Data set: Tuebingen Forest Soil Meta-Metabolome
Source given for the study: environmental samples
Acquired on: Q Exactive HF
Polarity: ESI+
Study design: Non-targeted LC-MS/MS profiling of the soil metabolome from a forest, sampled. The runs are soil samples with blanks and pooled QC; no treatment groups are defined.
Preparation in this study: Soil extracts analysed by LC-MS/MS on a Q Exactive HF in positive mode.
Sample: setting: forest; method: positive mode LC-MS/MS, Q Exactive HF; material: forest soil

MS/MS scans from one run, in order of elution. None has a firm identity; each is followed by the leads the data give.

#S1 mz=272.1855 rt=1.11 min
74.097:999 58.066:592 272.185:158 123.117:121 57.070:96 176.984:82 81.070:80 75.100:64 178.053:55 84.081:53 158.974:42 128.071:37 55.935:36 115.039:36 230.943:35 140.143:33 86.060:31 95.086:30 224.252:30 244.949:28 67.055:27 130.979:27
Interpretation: C14H26NO4+; most likely C14H25NO4 as [M+H]+. No structure assigned.
Structure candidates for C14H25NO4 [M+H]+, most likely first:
  CC1(C)CC(OC(=O)CCCC(=O)O)CC(C)(C)N1: 41%
  COC(=O)CCC(=O)OC1CC(C)(C)NC(C)(C)C1: 19%
  CC(CC(=O)OC1CC(C)(C)NC(C)(C)C1)C(=O)O: 4%
  none of these: 36%
Peak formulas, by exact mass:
  57.070: C4H9+
  58.066: C3H8N+
  74.097: C4H12N+
  81.070: C6H9+
  84.081: C5H10N+
  123.117: C9H15+
  272.185: C14H26NO4+ precursor

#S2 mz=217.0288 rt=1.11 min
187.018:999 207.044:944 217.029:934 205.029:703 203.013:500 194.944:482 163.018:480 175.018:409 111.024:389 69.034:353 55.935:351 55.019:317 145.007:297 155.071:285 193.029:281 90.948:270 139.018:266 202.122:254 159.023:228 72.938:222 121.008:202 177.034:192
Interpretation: Precursor loses CH2O to 187.018, C2H2O to 175.018. Fragments with one fitting formula: 69.034 C4H5O+.

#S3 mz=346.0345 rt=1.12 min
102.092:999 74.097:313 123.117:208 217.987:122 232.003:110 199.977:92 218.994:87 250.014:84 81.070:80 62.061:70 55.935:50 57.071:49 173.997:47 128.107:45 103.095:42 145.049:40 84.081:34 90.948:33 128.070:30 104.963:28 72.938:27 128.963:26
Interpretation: Fragments with one fitting formula: 123.117 C9H15+, 102.092 C5H12NO+, 81.070 C6H9+, 74.097 C4H12N+.

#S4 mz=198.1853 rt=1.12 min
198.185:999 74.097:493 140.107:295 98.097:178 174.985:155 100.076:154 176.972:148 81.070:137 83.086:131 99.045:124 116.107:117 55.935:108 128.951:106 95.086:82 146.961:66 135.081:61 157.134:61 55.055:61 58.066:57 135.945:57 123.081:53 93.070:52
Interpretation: C12H24NO+; most likely C12H23NO as [M+H]+. No structure assigned.
Peak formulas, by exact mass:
  55.055: C4H7+
  58.066: C3H8N+
  74.097: C4H12N+
  81.070: C6H9+
  83.086: C6H11+
  93.070: C7H9+
  95.086: C7H11+
  98.097: C6H12N+
  100.076: C5H10NO+
  116.107: C6H14NO+
  140.107: C8H14NO+
  198.185: C12H24NO+ precursor

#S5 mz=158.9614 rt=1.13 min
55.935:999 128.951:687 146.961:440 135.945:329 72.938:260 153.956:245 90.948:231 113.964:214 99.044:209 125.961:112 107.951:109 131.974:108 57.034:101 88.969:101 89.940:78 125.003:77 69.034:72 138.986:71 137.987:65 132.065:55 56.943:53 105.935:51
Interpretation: Reads as inorganic or metal-containing ion.

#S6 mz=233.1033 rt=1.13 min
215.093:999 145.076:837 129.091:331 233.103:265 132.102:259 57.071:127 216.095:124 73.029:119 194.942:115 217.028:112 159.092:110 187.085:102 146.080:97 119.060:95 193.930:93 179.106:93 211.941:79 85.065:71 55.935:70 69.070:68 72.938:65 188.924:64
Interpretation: C11H13N4O2+; most likely C11H12N4O2 as [M+H]+. No structure assigned.
Peak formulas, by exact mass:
  57.071: C4H9+
  69.070: C5H9+
  73.029: C3H5O2+
  85.065: C5H9O+
  119.060: C7H7N2+
  145.076: C9H9N2+
  159.092: C10H11N2+
  215.093: C11H11N4O+
  233.103: C11H13N4O2+ precursor

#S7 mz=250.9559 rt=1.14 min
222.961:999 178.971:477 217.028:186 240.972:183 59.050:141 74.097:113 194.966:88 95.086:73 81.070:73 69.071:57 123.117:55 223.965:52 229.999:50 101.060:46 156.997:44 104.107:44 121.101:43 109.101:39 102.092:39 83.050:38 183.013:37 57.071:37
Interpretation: Reads as inorganic or metal-containing ion.

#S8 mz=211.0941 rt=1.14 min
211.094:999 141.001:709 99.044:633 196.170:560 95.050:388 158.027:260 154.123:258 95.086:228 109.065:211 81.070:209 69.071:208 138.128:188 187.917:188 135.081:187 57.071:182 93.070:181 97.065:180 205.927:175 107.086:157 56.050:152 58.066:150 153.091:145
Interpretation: Fragments with one fitting formula: 99.044 C5H7O2+, 97.065 C6H9O+, 95.086 C7H11+, 81.070 C6H9+, 69.071 C5H9+.

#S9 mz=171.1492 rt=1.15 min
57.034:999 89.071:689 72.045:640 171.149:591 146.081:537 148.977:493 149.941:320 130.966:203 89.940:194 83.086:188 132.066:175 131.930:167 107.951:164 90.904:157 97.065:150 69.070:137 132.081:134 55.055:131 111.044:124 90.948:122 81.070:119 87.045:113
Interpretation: C9H19N2O+; most likely C9H18N2O as [M+H]+. No structure assigned.

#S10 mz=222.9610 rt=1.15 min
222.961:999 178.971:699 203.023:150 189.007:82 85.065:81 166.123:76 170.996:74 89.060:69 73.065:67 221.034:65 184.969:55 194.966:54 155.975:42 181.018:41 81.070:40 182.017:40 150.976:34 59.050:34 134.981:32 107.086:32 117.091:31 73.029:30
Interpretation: Reads as inorganic or metal-containing ion. A better scan would help confirm this.

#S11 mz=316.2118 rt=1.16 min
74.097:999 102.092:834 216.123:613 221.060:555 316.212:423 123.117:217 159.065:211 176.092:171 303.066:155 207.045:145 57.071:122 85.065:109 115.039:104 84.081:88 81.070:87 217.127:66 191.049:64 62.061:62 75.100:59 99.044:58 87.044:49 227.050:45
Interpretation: Tentatively COC(=O)CCC(=O)OCCN1C(C)(C)CC(O)CC1(C)C or a related isomer (C16H29NO5, [M+H]+).
Structure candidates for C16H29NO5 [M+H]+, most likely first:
  COC(=O)CCC(=O)OCCN1C(C)(C)CC(O)CC1(C)C: 34%
  C=C(CC(=O)OC)OOCCN1C(C)(C)CC(O)CC1(C)C: 17%
  COC(=O)CCC(=O)OCCN1C(C)(C)CCC(O)C1(C)C: 3%
  none of these: 46%
Peak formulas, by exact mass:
  57.071: C4H9+
  62.061: C2H8NO+
  74.097: C4H12N+
  81.070: C6H9+
  84.081: C5H10N+
  85.065: C5H9O+
  87.044: C4H7O2+
  99.044: C5H7O2+
  102.092: C5H12NO+
  115.039: C5H7O3+
  123.117: C9H15+
  159.065: C7H11O4+
  176.092: C7H14NO4+
  216.123: C10H18NO4+
  316.212: C16H30NO5+ precursor

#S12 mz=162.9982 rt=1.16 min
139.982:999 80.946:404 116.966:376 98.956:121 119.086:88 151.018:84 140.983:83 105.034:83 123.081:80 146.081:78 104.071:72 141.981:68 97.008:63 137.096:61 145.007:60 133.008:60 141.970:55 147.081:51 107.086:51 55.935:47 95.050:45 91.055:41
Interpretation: Reads as inorganic or metal-containing ion.

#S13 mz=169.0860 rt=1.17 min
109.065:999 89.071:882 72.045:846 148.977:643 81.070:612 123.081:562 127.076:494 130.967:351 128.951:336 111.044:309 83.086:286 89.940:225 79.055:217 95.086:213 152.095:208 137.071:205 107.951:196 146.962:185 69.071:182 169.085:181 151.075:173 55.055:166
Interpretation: Precursor loses C2H2O to 127.076, CH2O2 to 123.081, C2H4O2 to 109.065, C3H2O3 to 83.086. Fragments with one fitting formula: 137.071 C7H9N2O+, 127.076 C7H11O2+, 123.081 C8H11O+, 111.044 C6H7O2+, 109.065 C7H9O+, 95.086 C7H11+, 89.071 C3H9N2O+, 83.086 C6H11+, 81.070 C6H9+, 79.055 C6H7+, 69.071 C5H9+.

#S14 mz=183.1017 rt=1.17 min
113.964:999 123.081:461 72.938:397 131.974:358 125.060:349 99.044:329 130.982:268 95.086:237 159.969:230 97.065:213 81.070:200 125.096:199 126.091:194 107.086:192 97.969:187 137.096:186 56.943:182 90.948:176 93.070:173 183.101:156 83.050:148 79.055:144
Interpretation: Best ion formula, uncertain: C10H15O3+.

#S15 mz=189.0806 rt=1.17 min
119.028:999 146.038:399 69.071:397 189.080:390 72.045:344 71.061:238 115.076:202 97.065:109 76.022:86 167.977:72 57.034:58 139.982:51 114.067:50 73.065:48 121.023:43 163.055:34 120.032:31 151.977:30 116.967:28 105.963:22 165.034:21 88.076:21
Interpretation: Best ion formula, uncertain: C6H13N4OS+. This spectrum alone may not be enough to confirm it.
Structure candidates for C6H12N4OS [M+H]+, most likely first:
  CN(C)c1nsc(OCCN)n1 (in silico): 10%
  none of these: 90%
Peak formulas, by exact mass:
  57.034: C3H5O+
  71.061: C3H7N2+
  72.045: C3H6NO+
  76.022: C2H6NS+
  114.067: C4H8N3O+
  119.028: C3H7N2OS+
  146.038: C4H8N3OS+
  189.080: C6H13N4OS+ precursor

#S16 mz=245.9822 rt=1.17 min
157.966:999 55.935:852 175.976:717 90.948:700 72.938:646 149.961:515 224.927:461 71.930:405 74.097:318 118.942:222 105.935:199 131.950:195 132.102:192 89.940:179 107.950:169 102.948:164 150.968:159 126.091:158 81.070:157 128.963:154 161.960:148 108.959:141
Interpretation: Reads as inorganic or metal-containing ion.

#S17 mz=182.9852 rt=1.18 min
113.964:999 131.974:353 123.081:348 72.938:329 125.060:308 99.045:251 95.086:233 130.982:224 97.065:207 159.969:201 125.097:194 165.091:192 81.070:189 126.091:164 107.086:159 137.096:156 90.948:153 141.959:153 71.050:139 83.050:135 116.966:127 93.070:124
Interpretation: Probably not a sample metabolite as such: iron adduct ion, FeC5H7N2O2+. A better scan would help confirm this.

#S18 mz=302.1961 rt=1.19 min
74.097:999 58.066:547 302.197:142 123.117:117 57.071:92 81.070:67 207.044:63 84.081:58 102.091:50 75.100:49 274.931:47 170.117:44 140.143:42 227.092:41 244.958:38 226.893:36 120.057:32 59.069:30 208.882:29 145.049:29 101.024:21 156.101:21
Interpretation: C15H28NO5+; most likely C15H27NO5 as [M+H]+. No structure assigned.
Peak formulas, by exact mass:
  57.071: C4H9+
  58.066: C3H8N+
  74.097: C4H12N+
  81.070: C6H9+
  84.081: C5H10N+
  102.091: C5H12NO+
  123.117: C9H15+
  140.143: C9H18N+
  302.197: C15H28NO5+ precursor

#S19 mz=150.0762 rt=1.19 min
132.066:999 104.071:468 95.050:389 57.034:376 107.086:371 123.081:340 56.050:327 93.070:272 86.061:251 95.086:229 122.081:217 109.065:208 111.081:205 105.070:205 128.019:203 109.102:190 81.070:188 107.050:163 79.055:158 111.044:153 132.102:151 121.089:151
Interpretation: C5H12NO4+; most likely C5H11NO4 as [M+H]+. No structure assigned. Some main peaks are unassigned, so the spectrum may be mixed.

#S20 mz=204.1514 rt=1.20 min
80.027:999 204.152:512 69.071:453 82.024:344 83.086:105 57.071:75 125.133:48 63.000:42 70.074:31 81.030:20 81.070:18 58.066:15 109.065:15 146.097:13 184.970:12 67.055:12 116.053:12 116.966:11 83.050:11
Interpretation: Fragments with one fitting formula: 83.086 C6H11+, 69.071 C5H9+.

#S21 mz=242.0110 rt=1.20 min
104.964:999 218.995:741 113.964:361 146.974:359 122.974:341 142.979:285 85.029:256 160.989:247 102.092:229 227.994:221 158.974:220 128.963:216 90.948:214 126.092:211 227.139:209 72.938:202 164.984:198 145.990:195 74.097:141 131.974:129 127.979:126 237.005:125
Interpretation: Probably not a sample metabolite as such: iron adduct ion, FeC8H12NO4+.

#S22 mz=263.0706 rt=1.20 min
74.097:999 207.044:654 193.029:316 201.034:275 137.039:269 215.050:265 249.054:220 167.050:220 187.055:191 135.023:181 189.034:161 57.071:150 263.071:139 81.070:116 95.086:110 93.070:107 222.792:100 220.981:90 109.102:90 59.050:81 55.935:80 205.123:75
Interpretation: Fragments with one fitting formula: 109.102 C8H13+, 95.086 C7H11+, 93.070 C7H9+, 81.070 C6H9+, 74.097 C4H12N+, 59.050 C3H7O+.
